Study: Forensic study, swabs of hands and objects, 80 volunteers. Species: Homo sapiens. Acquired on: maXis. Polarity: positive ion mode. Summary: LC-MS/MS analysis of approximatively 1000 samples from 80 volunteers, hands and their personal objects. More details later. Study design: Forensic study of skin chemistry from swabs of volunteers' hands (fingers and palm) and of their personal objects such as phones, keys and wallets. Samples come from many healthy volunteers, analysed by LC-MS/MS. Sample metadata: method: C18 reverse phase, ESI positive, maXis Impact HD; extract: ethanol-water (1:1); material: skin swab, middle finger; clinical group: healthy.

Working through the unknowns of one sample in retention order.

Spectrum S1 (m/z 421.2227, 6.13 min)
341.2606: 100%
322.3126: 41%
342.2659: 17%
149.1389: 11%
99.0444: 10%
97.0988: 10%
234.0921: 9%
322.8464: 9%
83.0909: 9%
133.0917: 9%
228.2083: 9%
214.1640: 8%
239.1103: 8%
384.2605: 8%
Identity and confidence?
Tentative composition C18H38NaO7S+. A better scan would help confirm this. Some main peaks are unassigned, so the spectrum may be mixed.

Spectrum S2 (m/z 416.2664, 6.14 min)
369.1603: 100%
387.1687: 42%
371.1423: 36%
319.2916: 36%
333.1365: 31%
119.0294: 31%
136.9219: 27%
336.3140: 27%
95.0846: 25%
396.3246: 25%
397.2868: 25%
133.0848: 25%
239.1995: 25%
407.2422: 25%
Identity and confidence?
Tentative composition C18H42NO7S+. A better scan would help confirm this. Some main peaks are unassigned, so the spectrum may be mixed.

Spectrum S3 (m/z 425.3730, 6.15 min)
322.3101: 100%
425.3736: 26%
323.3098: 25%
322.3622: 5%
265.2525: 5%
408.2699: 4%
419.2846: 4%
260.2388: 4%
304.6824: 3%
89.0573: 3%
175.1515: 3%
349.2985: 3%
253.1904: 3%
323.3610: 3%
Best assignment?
Tentative composition C25H49N2O3+. Class: Carboxylic acids and derivatives. (p = 0.64).
Possible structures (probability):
- CCCCCCCCC=CCCCCCCCC(=O)NCCC[N+](C)(C)CC(=O)[O-] as [M+H]+: 0.38
- CCCCCCCCC=CCCCCCCCC(=O)NCCC[N+](C)(C)CC(=O)O as [M]+: 0.15
- something else: 0.47
Peak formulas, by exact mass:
- m/z 265.2525 C18H33O+
- m/z 322.3101 C21H40NO+
- m/z 425.3736 C25H49N2O3+ precursor

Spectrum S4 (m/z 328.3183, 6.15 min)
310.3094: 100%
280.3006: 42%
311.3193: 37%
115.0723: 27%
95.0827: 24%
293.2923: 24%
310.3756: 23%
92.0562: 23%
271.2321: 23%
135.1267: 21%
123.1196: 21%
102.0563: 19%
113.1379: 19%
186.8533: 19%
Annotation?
Tentative composition C20H42NO2+. Some main peaks are unassigned, so the spectrum may be mixed.

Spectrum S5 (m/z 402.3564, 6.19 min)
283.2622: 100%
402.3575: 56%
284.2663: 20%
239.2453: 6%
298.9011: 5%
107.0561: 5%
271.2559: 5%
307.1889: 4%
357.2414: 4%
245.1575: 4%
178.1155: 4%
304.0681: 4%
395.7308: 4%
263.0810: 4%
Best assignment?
Tentative composition C23H48NO4+. (p = 0.62).
Peak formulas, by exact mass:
- m/z 283.2622 C18H35O2+
- m/z 402.3575 C23H48NO4+ precursor

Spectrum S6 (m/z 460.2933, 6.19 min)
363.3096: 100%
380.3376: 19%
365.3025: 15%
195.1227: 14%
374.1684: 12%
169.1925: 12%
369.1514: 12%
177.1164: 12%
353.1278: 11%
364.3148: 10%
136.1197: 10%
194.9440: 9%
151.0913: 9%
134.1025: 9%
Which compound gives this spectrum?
Tentatively CCCCCCCCCCCCOCCOCCOCCOCCOS(=O)(=O)O or a related isomer (C20H42O8S, [M+NH4]+). A better scan would help confirm this. (p = 0.53).
Possible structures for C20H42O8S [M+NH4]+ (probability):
- CCCCCCCCCCCCOCCOCCOCCOCCOS(=O)(=O)O: 0.53
- something else: 0.47
Peak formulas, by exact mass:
- m/z 195.1227 C8H19O5+
- m/z 363.3096 C20H43O5+ loss of H3NO3S

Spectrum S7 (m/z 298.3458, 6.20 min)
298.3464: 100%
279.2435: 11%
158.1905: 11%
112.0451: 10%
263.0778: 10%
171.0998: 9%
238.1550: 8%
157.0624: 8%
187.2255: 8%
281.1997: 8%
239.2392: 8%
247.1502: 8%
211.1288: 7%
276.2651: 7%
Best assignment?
Tentative composition C20H44N+.

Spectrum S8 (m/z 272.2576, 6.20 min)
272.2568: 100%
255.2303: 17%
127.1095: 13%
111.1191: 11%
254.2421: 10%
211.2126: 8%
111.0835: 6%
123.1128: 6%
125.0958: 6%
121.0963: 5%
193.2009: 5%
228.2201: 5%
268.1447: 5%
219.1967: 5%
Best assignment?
Ion C16H34NO2+, likely [M+H]+ of C16H33NO2; structure open.

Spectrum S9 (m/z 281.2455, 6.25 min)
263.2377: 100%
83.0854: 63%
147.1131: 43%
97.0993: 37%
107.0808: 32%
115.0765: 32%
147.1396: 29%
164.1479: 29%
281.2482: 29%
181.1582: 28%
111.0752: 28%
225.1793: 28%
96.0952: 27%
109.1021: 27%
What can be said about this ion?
Tentatively the lipid FA 18:2 (C18H32O2, [M+H]+). Some main peaks are unassigned, so the spectrum may be mixed.

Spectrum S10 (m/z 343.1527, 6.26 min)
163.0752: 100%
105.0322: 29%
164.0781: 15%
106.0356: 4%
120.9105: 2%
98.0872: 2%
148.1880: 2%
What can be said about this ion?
Tentatively Di(propylene glycol) dibenzoate, CC(COCC(C)OC(=O)c1ccccc1)OC(=O)c1ccccc1 or a related isomer (C20H22O5, [M+H]+). A better scan would help confirm this. (p = 0.68).
Possible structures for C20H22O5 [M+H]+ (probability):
- Di(propylene glycol) dibenzoate, CC(COCC(C)OC(=O)c1ccccc1)OC(=O)c1ccccc1: 0.49
- 2-(2-benzoyloxypropoxy)propyl benzoate, CC(COC(=O)c1ccccc1)OCC(C)OC(=O)c1ccccc1: 0.07
- 3-(3-benzoyloxypropoxy)propyl benzoate, O=C(OCCCOCCCOC(=O)c1ccccc1)c1ccccc1: 0.06
- something else: 0.38
Peak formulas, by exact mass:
- m/z 105.0322 C7H5O+
- m/z 163.0752 C10H11O2+

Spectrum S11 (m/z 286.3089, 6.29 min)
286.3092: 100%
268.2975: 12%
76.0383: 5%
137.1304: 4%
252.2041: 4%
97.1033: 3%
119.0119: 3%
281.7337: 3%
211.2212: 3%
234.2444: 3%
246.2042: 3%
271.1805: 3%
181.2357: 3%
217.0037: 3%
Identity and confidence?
Tentative composition C18H40NO+.

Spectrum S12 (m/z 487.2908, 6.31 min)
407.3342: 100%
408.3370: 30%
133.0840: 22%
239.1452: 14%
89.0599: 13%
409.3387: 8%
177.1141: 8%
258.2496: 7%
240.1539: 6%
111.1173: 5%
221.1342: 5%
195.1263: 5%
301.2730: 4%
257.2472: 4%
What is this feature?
Mass differences fit SO3 to 407.3342. Small ions: 111.1173 C8H15+, 89.0599 C4H9O2+. Formula: undetermined. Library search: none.

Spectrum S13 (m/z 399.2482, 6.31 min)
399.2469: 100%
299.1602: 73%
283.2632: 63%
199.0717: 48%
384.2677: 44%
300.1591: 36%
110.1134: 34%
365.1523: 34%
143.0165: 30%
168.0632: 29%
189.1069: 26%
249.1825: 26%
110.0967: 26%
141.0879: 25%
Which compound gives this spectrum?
The ion is C18H40O7P+. A better scan would help confirm this. Some main peaks are unassigned, so the spectrum may be mixed.

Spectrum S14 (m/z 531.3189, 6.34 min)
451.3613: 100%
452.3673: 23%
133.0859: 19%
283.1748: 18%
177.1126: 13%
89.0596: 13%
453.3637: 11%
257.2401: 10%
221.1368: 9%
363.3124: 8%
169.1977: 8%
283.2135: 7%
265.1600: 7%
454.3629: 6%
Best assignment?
Tentatively CCCCCCCCCCCCOCCOCCOCCOCCOCCOCCOS(=O)(=O)O or a related isomer (C24H50O10S, [M+H]+). (p = 0.60).
Possible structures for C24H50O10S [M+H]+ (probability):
- CCCCCCCCCCCCOCCOCCOCCOCCOCCOCCOS(=O)(=O)O: 0.60
- something else: 0.40
Peak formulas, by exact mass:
- m/z 89.0596 C4H9O2+
- m/z 133.0859 C6H13O3+
- m/z 177.1126 C8H17O4+
- m/z 265.1600 C16H25OS+
- m/z 283.1748 C12H27O7+
- m/z 451.3613 C24H51O7+ loss of SO3

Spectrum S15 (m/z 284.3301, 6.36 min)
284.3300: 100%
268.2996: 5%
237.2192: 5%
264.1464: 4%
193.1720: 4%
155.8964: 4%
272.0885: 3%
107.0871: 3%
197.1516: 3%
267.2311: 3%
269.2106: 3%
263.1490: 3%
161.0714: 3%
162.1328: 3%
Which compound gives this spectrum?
Tentative composition C19H42N+.

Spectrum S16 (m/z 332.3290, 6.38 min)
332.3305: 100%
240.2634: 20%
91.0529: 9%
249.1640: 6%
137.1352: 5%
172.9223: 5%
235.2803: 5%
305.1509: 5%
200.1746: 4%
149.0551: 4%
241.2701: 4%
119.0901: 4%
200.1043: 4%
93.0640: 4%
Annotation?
Tentative composition C23H42N+.

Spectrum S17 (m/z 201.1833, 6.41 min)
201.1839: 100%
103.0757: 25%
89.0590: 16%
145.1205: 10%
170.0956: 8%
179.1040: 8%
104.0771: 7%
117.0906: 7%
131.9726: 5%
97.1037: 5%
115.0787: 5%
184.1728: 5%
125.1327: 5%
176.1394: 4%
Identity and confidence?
Tentative composition C12H25O2+.

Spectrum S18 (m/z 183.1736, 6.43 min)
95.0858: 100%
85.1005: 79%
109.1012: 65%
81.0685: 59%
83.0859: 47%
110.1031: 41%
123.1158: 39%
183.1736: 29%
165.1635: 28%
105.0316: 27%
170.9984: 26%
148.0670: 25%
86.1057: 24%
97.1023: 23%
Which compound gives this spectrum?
Ion C12H23O+, likely [M+H]+ of C12H22O; structure open. (p = 0.74).
Peak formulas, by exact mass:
- m/z 81.0685 C6H9+
- m/z 83.0859 C6H11+
- m/z 85.1005 C6H13+ loss of C6H10O
- m/z 95.0858 C7H11+ loss of C5H12O
- m/z 109.1012 C8H13+ loss of C4H10O
- m/z 123.1158 C9H15+ loss of C3H8O
- m/z 165.1635 C12H21+ loss of H2O
- m/z 183.1736 C12H23O+ precursor

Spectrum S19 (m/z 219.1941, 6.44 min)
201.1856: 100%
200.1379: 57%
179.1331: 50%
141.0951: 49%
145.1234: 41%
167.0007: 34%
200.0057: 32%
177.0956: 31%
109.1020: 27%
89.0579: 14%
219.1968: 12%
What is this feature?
Tentative composition C12H27O3+. Some main peaks are unassigned, so the spectrum may be mixed.

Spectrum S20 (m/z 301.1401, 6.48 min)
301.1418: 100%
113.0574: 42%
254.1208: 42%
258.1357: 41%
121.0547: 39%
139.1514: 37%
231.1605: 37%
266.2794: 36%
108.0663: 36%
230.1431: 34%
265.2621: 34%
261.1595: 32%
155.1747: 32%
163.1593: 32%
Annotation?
Tentative composition C16H22NaO4+. This ion alone may not settle the call. Some main peaks are unassigned, so the spectrum may be mixed.

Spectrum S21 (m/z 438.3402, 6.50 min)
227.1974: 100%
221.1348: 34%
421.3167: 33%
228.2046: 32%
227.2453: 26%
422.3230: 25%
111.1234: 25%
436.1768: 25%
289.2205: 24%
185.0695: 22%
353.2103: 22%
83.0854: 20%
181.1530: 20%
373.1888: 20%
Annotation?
Tentative composition C22H48NO7+. The call may need more than this one scan. Some main peaks are unassigned, so the spectrum may be mixed.

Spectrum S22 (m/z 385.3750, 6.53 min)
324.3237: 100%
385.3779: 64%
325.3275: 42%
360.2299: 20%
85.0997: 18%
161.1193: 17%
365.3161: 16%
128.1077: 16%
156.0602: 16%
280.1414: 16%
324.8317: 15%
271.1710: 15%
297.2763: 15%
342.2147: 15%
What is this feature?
Tentative composition C23H49N2O2+. A better scan would help confirm this. Some main peaks are unassigned, so the spectrum may be mixed.

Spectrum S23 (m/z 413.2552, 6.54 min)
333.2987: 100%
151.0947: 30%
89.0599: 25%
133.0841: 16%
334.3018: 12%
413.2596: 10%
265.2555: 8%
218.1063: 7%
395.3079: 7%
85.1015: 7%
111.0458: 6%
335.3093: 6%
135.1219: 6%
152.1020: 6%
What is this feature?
[M+H]+ of C19H40O7S; probably 2-[2-(2-tridecoxyethoxy)ethoxy]ethyl hydrogen sulfate, CCCCCCCCCCCCCOCCOCCOCCOS(=O)(=O)O or a near isomer. (p = 0.71).
Possible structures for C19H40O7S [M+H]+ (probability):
- 2-[2-(2-tridecoxyethoxy)ethoxy]ethyl hydrogen sulfate, CCCCCCCCCCCCCOCCOCCOCCOS(=O)(=O)O: 0.71
- something else: 0.29
Peak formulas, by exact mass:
- m/z 85.1015 C6H13+
- m/z 89.0599 C4H9O2+
- m/z 333.2987 C19H41O4+ loss of SO3
- m/z 413.2596 C19H41O7S+ precursor

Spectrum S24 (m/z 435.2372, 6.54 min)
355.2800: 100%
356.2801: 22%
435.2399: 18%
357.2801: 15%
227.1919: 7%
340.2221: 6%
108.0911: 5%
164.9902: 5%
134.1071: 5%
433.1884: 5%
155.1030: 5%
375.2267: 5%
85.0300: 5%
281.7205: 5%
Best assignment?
Ion C19H40NaO7S+, likely [M+Na]+ of C19H40O7S; structure open. (p = 0.74).
Possible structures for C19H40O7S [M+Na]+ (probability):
- 2-[2-(2-tridecoxyethoxy)ethoxy]ethyl hydrogen sulfate, CCCCCCCCCCCCCOCCOCCOCCOS(=O)(=O)O: 0.38
- something else: 0.62
Peak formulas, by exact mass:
- m/z 155.1030 C7H16NaO2+
- m/z 355.2800 C19H40NaO4+ loss of SO3
- m/z 435.2399 C19H40NaO7S+ precursor

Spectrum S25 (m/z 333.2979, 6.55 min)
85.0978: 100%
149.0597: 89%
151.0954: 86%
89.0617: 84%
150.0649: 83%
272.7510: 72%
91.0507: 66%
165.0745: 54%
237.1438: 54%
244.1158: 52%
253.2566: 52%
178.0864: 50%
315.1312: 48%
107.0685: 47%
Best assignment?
Tentative composition C19H41O4+. Some main peaks are unassigned, so the spectrum may be mixed.

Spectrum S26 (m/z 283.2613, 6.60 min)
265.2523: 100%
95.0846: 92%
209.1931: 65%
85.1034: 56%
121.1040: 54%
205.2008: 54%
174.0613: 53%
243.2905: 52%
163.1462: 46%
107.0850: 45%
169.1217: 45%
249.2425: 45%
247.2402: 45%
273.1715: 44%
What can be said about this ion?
The ion is C18H35O2+. Some main peaks are unassigned, so the spectrum may be mixed.

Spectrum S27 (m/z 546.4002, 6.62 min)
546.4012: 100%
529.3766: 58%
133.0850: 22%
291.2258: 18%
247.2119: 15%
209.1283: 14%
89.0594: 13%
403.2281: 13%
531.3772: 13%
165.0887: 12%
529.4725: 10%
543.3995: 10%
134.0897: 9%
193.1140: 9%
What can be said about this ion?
Small ions: 89.0594 C4H9O2+. Possible markers: 89.0594 (polyethylene glycol unit). Formula: undetermined. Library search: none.

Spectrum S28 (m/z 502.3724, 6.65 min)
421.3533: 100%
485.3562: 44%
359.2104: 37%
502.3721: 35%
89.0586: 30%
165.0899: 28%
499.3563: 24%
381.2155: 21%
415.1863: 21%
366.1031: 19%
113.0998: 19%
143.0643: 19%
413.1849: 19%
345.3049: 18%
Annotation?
Tentative composition C27H52NO7+.

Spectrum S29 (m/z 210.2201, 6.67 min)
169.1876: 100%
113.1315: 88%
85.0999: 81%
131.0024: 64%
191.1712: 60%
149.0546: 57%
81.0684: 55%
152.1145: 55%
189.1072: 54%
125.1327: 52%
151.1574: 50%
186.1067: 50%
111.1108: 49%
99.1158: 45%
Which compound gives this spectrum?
Tentative composition C14H28N+. A better scan would help confirm this. Some main peaks are unassigned, so the spectrum may be mixed.
